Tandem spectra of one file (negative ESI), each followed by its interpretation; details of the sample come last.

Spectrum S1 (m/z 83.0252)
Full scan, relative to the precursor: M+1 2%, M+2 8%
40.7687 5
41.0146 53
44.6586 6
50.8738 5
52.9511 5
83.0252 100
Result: Ion formula C3H3N2O-; adduct and structure open. This scan alone may not settle the call. It comes off at 906 s. CE 77.
Chance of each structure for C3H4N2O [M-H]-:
  0.29 1,3-Dihydroimidazol-2-one, O=c1[nH]cc[nH]1
  0.04 4H-1,3-oxazol-5-imine, N=C1CN=CO1
  0.04 Cyanoacetamide, N#CCC(N)=O
  0.63 not listed

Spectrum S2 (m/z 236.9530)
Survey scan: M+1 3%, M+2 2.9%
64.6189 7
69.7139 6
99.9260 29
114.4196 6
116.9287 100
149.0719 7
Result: Likely inorganic or metal-containing ion. This scan alone may not settle the call. It comes off at 906 s. CE 77.

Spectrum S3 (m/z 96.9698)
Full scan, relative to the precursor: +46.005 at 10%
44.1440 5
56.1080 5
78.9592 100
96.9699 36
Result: Ion formula probably CH2ClO3-. This scan alone may not settle the call. It comes off at 906 s. CE 77.
Fragment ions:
  m/z 78.9592 CClO2-
  m/z 96.9699 CH2ClO3- (precursor)
Chance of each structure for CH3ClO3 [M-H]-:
  0.21 chloromethanetriol, OC(O)(O)Cl
  0.79 not listed

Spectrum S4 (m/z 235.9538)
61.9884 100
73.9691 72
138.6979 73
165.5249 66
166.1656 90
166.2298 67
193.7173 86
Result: Likely inorganic or metal-containing ion. This scan alone may not settle the call. It comes off at 906 s. CE 77.

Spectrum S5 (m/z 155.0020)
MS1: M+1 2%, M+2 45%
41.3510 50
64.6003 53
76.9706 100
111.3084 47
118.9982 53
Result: Ion formula C3H7O5S-; adduct and structure open. This scan alone may not settle the call. It comes off at 907 s. CE 77.
Fragment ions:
  m/z 76.9706 CHO2S-
  m/z 118.9982 C3H3O5-
Chance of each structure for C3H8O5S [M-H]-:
  0.12 methyl 2,2-dihydroxyethanesulfonate, COS(=O)(=O)CC(O)O
  0.88 not listed

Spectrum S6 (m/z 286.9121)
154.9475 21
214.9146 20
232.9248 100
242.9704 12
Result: Likely inorganic or metal-containing ion. This scan alone may not settle the call. It comes off at 907 s. CE 77.

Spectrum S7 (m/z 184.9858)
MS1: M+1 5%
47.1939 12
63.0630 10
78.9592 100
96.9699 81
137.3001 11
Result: [M-H]- of C3H7O7P; a weak lead is 3-phosphoglyceric acid, O=C(O)C(O)COP(=O)(O)O or something close to it. It comes off at 907 s. CE 77.
Fragment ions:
  m/z 78.9592 O3P-
  m/z 96.9699 H2O4P-
Chance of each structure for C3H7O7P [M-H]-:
  0.41 3-phosphoglyceric acid, O=C(O)C(O)COP(=O)(O)O
  0.27 2-phosphoglyceric acid, O=C(O)C(CO)OP(=O)(O)O
  0.06 (3-hydroperoxy-2-oxopropyl) dihydrogen phosphate, O=C(COO)COP(=O)(O)O
  0.26 not listed

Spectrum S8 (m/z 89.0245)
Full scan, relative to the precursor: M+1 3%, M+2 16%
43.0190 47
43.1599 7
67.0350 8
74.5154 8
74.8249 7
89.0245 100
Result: Ion formula C3H5O3-; adduct and structure open. This scan alone may not settle the call. It comes off at 909 s. CE 77.
Fragment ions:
  m/z 43.0190 C2H3O-
  m/z 89.0245 C3H5O3- (precursor)

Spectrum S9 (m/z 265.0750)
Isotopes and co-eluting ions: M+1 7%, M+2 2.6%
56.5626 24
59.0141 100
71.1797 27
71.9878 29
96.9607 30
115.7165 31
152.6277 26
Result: Ion formula probably C10H17O6S-. Some main peaks are unassigned, so the spectrum may be mixed. It comes off at 909 s. CE 77.

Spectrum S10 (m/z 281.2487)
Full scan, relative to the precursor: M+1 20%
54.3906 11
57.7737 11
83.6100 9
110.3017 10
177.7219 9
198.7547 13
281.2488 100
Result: Ion formula C18H33O2-; adduct and structure open. This scan alone may not settle the call. It comes off at 909 s. CE 77.

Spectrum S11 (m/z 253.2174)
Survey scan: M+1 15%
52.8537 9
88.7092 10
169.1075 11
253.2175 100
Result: Ion formula C16H29O2-; adduct and structure open. This scan alone may not settle the call. It comes off at 909 s. CE 77.

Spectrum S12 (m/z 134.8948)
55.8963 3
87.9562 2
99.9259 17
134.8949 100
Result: Likely inorganic or metal-containing ion. This scan alone may not settle the call. It comes off at 909 s. CE 77.

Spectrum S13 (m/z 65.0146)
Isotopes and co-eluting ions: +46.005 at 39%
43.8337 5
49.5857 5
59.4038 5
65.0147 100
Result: Ion formula probably C3HN2-. This scan alone may not settle the call. It comes off at 909 s. CE 77.

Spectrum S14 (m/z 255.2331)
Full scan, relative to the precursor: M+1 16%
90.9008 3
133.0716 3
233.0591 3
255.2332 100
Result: Ion formula C16H31O2-; adduct and structure open. It comes off at 910 s. CE 77.

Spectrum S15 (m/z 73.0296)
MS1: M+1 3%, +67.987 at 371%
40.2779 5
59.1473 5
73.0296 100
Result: Ion formula probably C3H5O2-. This scan alone may not settle the call. It comes off at 910 s. CE 77.

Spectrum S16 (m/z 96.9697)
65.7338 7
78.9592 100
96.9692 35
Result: Ion formula probably CH2ClO3-. This scan alone may not settle the call. It comes off at 911 s. CE 77.
Fragment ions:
  m/z 78.9592 CClO2-
  m/z 96.9692 CH2ClO3- (precursor)
Chance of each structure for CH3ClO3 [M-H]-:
  0.21 chloromethanetriol, OC(O)(O)Cl
  0.79 not listed

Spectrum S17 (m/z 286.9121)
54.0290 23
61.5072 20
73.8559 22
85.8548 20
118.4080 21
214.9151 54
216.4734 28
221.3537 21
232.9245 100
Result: Likely inorganic or metal-containing ion. This scan alone may not settle the call. It comes off at 911 s. CE 77.

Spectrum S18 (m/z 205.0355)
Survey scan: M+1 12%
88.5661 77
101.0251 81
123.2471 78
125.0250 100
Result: Ion C7H9O7-, likely [M-H]- of C7H10O7; structure open. It comes off at 911 s. CE 77.
Fragment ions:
  m/z 101.0251 C4H5O3-
  m/z 125.0250 C6H5O3-
Chance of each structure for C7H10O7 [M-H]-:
  0.15 3-(carboxymethyl)-3-hydroxypentanedioic acid, O=C(O)CC(O)(CC(=O)O)CC(=O)O
  0.15 Homocitric acid, O=C(O)CCC(O)(CC(=O)O)C(=O)O
  0.05 2-methylcitrate, CC(C(=O)O)C(O)(CC(=O)O)C(=O)O
  0.65 not listed

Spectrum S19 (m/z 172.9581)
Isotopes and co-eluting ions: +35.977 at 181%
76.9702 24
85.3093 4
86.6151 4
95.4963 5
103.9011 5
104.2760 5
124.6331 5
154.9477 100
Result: Ion formula probably C2H5O5S2-. This scan alone may not settle the call. It comes off at 912 s. CE 77.
Fragment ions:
  m/z 76.9702 CHO2S-
  m/z 154.9477 C2H3O4S2-

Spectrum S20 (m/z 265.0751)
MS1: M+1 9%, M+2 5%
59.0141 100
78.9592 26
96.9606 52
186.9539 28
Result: Ion formula probably C10H17O6S-. It comes off at 912 s. CE 77.
Fragment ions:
  m/z 59.0141 C2H3O2-
  m/z 96.9606 HO4S-

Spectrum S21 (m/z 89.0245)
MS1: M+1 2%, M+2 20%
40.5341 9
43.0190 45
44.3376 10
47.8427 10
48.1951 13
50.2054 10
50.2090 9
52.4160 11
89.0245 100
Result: Ion formula C3H5O3-; adduct and structure open. This scan alone may not settle the call. It comes off at 912 s. CE 77.

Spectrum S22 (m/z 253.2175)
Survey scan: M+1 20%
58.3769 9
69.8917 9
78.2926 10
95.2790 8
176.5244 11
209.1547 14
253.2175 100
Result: Ion formula C16H29O2-; adduct and structure open. This scan alone may not settle the call. It comes off at 913 s. CE 77.

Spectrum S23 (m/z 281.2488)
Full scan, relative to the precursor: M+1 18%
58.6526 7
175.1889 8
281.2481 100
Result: Ion formula C18H33O2-; adduct and structure open. This scan alone may not settle the call. It comes off at 913 s. CE 77.

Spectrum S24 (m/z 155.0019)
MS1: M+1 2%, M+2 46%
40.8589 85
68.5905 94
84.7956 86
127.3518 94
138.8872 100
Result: Ion formula probably C3H7O5S-. This scan alone may not settle the call. It comes off at 913 s. CE 77.

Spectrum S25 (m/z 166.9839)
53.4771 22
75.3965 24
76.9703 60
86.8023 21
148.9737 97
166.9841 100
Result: Likely inorganic or metal-containing ion. It comes off at 913 s. CE 77.

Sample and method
Organism or sample type: Escherichia coli
Instrument: Thermo Orbitrap Exploris 240
Dose: 4x MIC
Strain: clinical isolate
Material: bacterial cell pellet
Time: 0 h
Data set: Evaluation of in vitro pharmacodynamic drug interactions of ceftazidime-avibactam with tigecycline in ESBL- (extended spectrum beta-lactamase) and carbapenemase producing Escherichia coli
